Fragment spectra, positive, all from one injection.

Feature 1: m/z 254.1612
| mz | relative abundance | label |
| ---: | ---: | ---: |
| 70.0673 | 2 |  |
| 98.0605 | 6 | C5H8NO+ |
| 99.0684 | 1 |  |
| 122.0972 | 1 |  |
| 125.0703 | 16 | C6H9N2O+ |
| 154.0729 | 3 |  |
| 166.1384 | 2 |  |
| 167.1180 | 24 | C9H15N2O+ (loss of C2H5N3O) |
| 168.1223 | 2 |  |
| 194.1293 | 3 |  |
| 195.1128 | 100 | C10H15N2O2+ (loss of CH5N3) |
| 196.1170 | 8 |  |
| 254.1602 | 8 | C11H20N5O2+ (precursor) |
Call: [M+H]+ of C11H19N5O2; a weak lead is Verpacamide A, NC(N)=NCCCC1NC(=O)C2CCCN2C1=O or something close to it. Class: Carboxylic acids and derivatives. Estimated probability 0.68. Retention time: 25 s.
Structure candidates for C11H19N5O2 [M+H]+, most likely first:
  Verpacamide A, NC(N)=NCCCC1NC(=O)C2CCCN2C1=O (0.68)
  other (0.32)

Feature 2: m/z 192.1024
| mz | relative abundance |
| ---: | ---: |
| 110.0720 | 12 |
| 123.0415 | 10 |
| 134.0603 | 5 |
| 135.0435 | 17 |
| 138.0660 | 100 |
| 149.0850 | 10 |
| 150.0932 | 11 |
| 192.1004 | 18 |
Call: Composition C11H14NO2+; not identified further. A better scan would help confirm this. Some main peaks are unassigned, so the spectrum may be mixed. Retention time: 163 s.

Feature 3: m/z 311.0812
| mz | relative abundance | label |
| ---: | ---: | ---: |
| 92.0504 | 18 | C6H6N+ from *c1ccc(N)cc1 |
| 108.0450 | 35 | C6H6NO+ |
| 109.0480 | 2 |  |
| 110.0604 | 2 |  |
| 125.0588 | 3 |  |
| 127.0505 | 3 |  |
| 141.0535 | 4 |  |
| 154.0614 | 10 | C6H8N3O2+ from *Nc1cc(OC)nc(OC)n1 |
| 155.0691 | 9 |  |
| 156.0117 | 41 | C6H6NO2S+ from *S(=O)(=O)c1ccc(N)cc1 |
| 156.0771 | 100 | C6H10N3O2+ from *Nc1cc(OC)nc(OC)n1 |
| 157.0144 | 3 |  |
| 157.0805 | 7 |  |
| 173.0582 | 7 |  |
| 218.0234 | 9 | C6H8N3O4S+ from *S(=O)(=O)Nc1cc(OC)nc(OC)n1 |
| 230.0803 | 5 |  |
| 245.1036 | 12 | C12H13N4O2+ (loss of H2O2S) |
| 311.0814 | 22 | C12H15N4O4S+ (precursor) |
Call: Likely Sulfadimethoxine, COc1cc(NS(=O)(=O)c2ccc(N)cc2)nc(OC)n1 (C12H14N4O4S, [M+H]+). Class: Benzene and substituted derivatives. Estimated probability 0.79. Retention time: 262 s.
Structure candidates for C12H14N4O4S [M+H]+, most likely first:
  Sulfadimethoxine, COc1cc(NS(=O)(=O)c2ccc(N)cc2)nc(OC)n1 (0.79)
  sulphamoprine, COc1cc(OC)nc(NS(=O)(=O)c2ccc(N)cc2)n1 (0.09)
  Sulfadoxine, COc1ncnc(NS(=O)(=O)c2ccc(N)cc2)c1OC (0.05)
  other (0.07)

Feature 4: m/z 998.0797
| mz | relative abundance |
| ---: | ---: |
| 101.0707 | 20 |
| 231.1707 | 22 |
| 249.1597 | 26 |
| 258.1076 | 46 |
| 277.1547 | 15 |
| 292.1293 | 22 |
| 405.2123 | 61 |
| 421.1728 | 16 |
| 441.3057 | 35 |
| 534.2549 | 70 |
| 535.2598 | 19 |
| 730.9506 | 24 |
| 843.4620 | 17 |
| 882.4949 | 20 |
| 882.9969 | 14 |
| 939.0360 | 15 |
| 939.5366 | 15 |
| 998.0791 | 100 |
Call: Fragments with one fitting formula: 101.0707 C4H9N2O+. Formula: undetermined. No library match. Retention time: 298 s.

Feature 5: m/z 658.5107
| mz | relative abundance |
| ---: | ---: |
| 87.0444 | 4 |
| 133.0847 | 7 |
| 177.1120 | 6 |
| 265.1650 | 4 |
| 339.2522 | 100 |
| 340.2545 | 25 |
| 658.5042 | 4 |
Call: Best ion formula, uncertain: C33H72NO11+. Retention time: 487 s.

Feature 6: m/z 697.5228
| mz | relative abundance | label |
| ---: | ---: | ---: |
| 86.0983 | 5 |  |
| 146.9821 | 35 | C2H5NaO4P+ |
| 184.0744 | 26 |  |
| 185.0741 | 6 |  |
| 365.1011 | 5 |  |
| 474.4686 | 5 | C32H60NO+ |
| 514.4578 | 100 |  |
| 515.4664 | 32 |  |
| 516.4541 | 5 |  |
| 638.4528 | 86 | C34H66NNaO6P+ (loss of C3H9N) |
| 639.4615 | 40 |  |
| 640.4566 | 10 |  |
| 694.5296 | 9 |  |
| 697.5248 | 55 | C37H75N2NaO6P+ (precursor) |
Call: Composition C37H75N2NaO6P+; not identified further. Estimated probability 0.93. Retention time: 592 s.

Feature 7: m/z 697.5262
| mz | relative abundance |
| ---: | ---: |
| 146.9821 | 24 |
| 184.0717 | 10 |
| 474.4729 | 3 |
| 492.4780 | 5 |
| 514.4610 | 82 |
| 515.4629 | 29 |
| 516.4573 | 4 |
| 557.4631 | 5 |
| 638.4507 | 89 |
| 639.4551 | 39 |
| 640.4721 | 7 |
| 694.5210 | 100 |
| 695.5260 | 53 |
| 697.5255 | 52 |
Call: Composition C37H75N2NaO6P+; not identified further. Retention time: 593 s.

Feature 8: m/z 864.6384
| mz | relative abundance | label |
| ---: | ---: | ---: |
| 182.1889 | 4 |  |
| 200.2011 | 8 | C12H26NO+ |
| 218.2113 | 8 | C12H28NO2+ |
| 266.2868 | 4 |  |
| 284.2935 | 12 |  |
| 285.2979 | 5 |  |
| 296.0511 | 3 |  |
| 302.3069 | 9 | C18H40NO2+ |
| 340.3586 | 4 |  |
| 504.5127 | 4 |  |
| 522.5259 | 100 | C34H68NO2+ |
| 523.5284 | 41 |  |
| 524.5322 | 6 |  |
| 540.5359 | 94 | C34H70NO3+ |
| 541.5403 | 40 |  |
| 542.5469 | 4 |  |
| 561.4857 | 7 |  |
| 562.4982 | 3 |  |
Call: A weak lead: Hex2Cer 34:0;O2, C46H89NO13, [M+H]+. Estimated probability 0.63. Retention time: 619 s.

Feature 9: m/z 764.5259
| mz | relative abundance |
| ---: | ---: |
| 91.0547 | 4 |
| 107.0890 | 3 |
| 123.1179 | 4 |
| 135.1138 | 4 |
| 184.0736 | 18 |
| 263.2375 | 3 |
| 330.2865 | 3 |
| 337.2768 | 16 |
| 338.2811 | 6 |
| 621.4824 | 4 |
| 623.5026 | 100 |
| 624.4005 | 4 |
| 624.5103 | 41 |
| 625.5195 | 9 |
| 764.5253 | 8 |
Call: Composition C43H75NO8P+; not identified further. Retention time: 631 s.

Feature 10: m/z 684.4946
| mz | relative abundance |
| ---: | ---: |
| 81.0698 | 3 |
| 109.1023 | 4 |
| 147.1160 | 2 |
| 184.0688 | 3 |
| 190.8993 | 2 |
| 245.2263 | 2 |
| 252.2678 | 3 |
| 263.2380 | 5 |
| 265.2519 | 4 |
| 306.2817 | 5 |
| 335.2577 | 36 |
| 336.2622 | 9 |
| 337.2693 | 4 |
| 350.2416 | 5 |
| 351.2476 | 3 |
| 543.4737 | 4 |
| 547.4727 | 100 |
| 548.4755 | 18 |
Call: Candidate ion formulas, none certain: C40H66N3O6+ (78% of fragment height). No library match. Retention time: 636 s.

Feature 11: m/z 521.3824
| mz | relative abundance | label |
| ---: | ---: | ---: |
| 109.1004 | 5 | C8H13+ |
| 155.1464 | 3 |  |
| 190.9042 | 8 |  |
| 271.1912 | 15 | C15H27O4+ |
| 293.1683 | 5 |  |
| 299.2208 | 9 | C15H32NaO4+ |
| 327.2509 | 8 | C17H36NaO4+ |
| 383.3158 | 11 | C23H43O4+ |
| 384.3191 | 6 |  |
| 405.3058 | 3 |  |
| 411.3482 | 12 | C25H47O4+ |
| 412.3483 | 4 |  |
| 521.3809 | 100 | C29H54NaO6+ (precursor) |
Call: Best ion formula, uncertain: C29H54NaO6+. Retention time: 649 s.

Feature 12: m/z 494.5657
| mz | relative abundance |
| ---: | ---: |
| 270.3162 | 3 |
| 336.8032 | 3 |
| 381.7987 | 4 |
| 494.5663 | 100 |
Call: Best ion formula, uncertain: C34H72N+. Retention time: 651 s.

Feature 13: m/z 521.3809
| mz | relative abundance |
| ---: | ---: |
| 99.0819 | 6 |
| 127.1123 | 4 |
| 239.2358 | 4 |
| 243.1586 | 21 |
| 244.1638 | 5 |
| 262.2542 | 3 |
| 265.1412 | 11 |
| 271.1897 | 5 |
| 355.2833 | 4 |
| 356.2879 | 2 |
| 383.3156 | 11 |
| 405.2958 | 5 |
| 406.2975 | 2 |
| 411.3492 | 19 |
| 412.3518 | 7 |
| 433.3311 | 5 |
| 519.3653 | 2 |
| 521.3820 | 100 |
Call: Best ion formula, uncertain: C29H54NaO6+. Retention time: 652 s.

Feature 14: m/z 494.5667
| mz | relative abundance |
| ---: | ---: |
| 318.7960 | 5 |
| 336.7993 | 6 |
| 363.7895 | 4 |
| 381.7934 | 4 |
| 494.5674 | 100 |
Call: Reads as inorganic or metal-containing ion. Estimated probability 0.80. Retention time: 652 s.

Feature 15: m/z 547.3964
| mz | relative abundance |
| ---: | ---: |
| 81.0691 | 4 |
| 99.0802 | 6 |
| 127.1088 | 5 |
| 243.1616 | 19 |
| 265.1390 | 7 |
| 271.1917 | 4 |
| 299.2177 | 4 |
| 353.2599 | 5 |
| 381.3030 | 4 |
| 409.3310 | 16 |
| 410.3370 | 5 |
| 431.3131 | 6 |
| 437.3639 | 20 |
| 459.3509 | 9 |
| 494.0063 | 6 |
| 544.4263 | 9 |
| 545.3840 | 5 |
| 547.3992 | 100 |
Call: Composition C31H56NaO6+; not identified further. A better scan would help confirm this. Retention time: 653 s.

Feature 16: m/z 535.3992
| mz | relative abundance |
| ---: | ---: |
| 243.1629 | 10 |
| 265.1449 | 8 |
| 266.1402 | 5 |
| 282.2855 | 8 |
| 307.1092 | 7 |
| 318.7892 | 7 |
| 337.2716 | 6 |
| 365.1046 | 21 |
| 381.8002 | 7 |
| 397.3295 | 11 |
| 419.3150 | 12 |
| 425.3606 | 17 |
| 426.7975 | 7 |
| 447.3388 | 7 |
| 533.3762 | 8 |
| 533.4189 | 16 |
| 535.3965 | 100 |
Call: Best ion formula, uncertain: C30H56NaO6+. A better scan would help confirm this. Retention time: 662 s.

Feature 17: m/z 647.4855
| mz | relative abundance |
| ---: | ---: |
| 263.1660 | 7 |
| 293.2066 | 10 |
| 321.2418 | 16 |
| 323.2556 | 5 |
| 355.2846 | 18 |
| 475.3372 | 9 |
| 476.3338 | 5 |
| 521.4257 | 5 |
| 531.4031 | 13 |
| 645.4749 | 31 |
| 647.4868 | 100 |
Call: Best ion formula, uncertain: C37H68NaO7+. A better scan would help confirm this. Retention time: 665 s.

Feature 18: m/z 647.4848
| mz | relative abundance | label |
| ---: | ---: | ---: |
| 293.2111 | 4 | C18H29O3+ |
| 321.2412 | 21 | C18H34NaO3+ |
| 322.2414 | 3 |  |
| 327.2524 | 6 |  |
| 339.2908 | 3 | C21H39O3+ |
| 349.2367 | 3 | C19H34NaO4+ |
| 355.2856 | 4 | C21H39O4+ |
| 383.3139 | 2 | C21H44NaO4+ |
| 389.2301 | 3 | C21H34NaO5+ |
| 419.2874 | 2 |  |
| 447.3088 | 8 | C25H44NaO5+ |
| 531.4051 | 5 |  |
| 537.4501 | 3 | C31H62NaO5+ |
| 559.4343 | 12 | C33H60NaO5+ (loss of C4H8O2) |
| 560.4361 | 3 |  |
| 586.4528 | 4 |  |
| 645.4733 | 9 |  |
| 647.4866 | 100 | C37H68NaO7+ (precursor) |
Call: Best ion formula, uncertain: C37H68NaO7+. Estimated probability 0.76. Retention time: 668 s.

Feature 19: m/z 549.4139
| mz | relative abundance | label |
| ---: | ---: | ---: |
| 99.0806 | 3 | C6H11O+ |
| 109.0984 | 2 |  |
| 155.1433 | 4 | C10H19O+ |
| 183.1775 | 4 |  |
| 299.2243 | 6 |  |
| 321.2098 | 2 |  |
| 327.2532 | 13 | C19H35O4+ |
| 328.2574 | 3 |  |
| 349.2341 | 4 |  |
| 355.2845 | 6 | C21H39O4+ |
| 356.2814 | 2 |  |
| 377.2667 | 6 | C21H38NaO4+ |
| 383.3188 | 4 |  |
| 405.3060 | 4 |  |
| 411.3460 | 11 | C23H48NaO4+ |
| 412.3532 | 8 |  |
| 433.3286 | 11 | C25H46NaO4+ |
| 549.4125 | 100 | C31H58NaO6+ (precursor) |
Call: Best ion formula, uncertain: C31H58NaO6+. Retention time: 673 s.

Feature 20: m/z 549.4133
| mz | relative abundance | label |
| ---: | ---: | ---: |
| 99.0812 | 5 | C6H11O+ |
| 109.1014 | 3 | C8H13+ |
| 127.1129 | 6 | C8H15O+ |
| 155.1404 | 2 |  |
| 211.2057 | 2 | C14H27O+ |
| 271.1917 | 5 | C15H27O4+ |
| 299.2224 | 13 | C17H31O4+ |
| 321.2031 | 6 | C17H30NaO4+ |
| 327.2572 | 3 |  |
| 349.2317 | 3 |  |
| 355.2831 | 6 | C19H40NaO4+ |
| 383.3169 | 11 | C23H43O4+ |
| 384.3146 | 2 |  |
| 411.3474 | 18 | C25H47O4+ |
| 412.3508 | 3 |  |
| 433.3256 | 6 |  |
| 434.3276 | 4 |  |
| 549.4128 | 100 | C31H58NaO6+ (precursor) |
Call: Best ion formula, uncertain: C31H58NaO6+. Retention time: 675 s.

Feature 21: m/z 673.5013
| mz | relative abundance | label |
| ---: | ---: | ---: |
| 184.0722 | 3 |  |
| 265.1786 | 2 | C14H26NaO3+ |
| 293.2073 | 5 |  |
| 319.2248 | 11 | C18H32NaO3+ |
| 321.2400 | 4 | C18H34NaO3+ |
| 337.2743 | 5 | C21H37O3+ |
| 355.2894 | 5 |  |
| 381.3023 | 4 |  |
| 391.2480 | 2 | C23H35O5+ |
| 445.2902 | 5 |  |
| 447.3098 | 3 |  |
| 549.4146 | 7 |  |
| 550.4109 | 3 |  |
| 585.4495 | 7 | C35H62NaO5+ (loss of C4H8O2) |
| 586.4523 | 2 |  |
| 587.4588 | 3 |  |
| 671.5007 | 4 |  |
| 673.5007 | 100 | C39H70NaO7+ (precursor) |
Call: Best ion formula, uncertain: C39H70NaO7+. Retention time: 675 s.

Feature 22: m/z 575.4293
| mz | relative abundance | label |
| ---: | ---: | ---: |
| 107.0845 | 1 |  |
| 109.1020 | 3 | C8H13+ |
| 127.1132 | 4 |  |
| 128.1163 | 1 |  |
| 265.2499 | 3 | C16H34NaO+ |
| 271.1911 | 16 | C15H27O4+ |
| 272.1942 | 3 |  |
| 293.1691 | 7 |  |
| 409.3310 | 7 |  |
| 410.3356 | 2 |  |
| 431.3165 | 4 |  |
| 465.3944 | 12 | C29H53O4+ |
| 466.3948 | 3 |  |
| 467.3992 | 2 |  |
| 487.3739 | 4 |  |
| 488.3821 | 2 |  |
| 573.4089 | 2 |  |
| 575.4285 | 100 | C33H60NaO6+ (precursor) |
Call: Best ion formula, uncertain: C33H60NaO6+. Retention time: 681 s.

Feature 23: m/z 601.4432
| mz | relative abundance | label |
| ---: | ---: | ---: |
| 299.2214 | 15 | C17H31O4+ |
| 300.2240 | 4 |  |
| 321.1982 | 2 |  |
| 407.3231 | 6 |  |
| 409.3360 | 3 |  |
| 429.2953 | 4 |  |
| 491.4075 | 15 | C29H56NaO4+ |
| 492.4018 | 3 |  |
| 513.3938 | 7 |  |
| 514.3953 | 3 |  |
| 535.4353 | 9 |  |
| 601.4442 | 100 | C35H62NaO6+ (precursor) |
Call: Best ion formula, uncertain: C35H62NaO6+. Retention time: 683 s.

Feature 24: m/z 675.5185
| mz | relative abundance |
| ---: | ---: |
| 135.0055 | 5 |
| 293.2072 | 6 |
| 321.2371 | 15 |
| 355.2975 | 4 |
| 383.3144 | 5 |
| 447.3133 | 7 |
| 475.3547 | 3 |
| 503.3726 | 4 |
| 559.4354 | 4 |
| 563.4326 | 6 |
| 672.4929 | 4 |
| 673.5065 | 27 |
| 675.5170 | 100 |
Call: Best ion formula, uncertain: C39H72NaO7+. A better scan would help confirm this. Retention time: 693 s.

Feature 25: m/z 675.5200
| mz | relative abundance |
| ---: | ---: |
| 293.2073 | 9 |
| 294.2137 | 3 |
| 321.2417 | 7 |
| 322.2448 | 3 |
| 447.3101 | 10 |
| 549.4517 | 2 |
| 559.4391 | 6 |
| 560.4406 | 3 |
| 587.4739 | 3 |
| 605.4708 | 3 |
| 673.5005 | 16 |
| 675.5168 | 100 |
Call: Best ion formula, uncertain: C39H72NaO7+. A better scan would help confirm this. Retention time: 694 s.

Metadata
Source given for the study: food fermentation metagenome
Mass spectrometer: maXis
Sample: method: C18 RP-UHPLC, positive mode, maXis Impact; material: cream; extract: ethanol; food item: whipping cream (unwhipped)
Study: GFOP - Food - Plate6 chocolate tea egg
Repository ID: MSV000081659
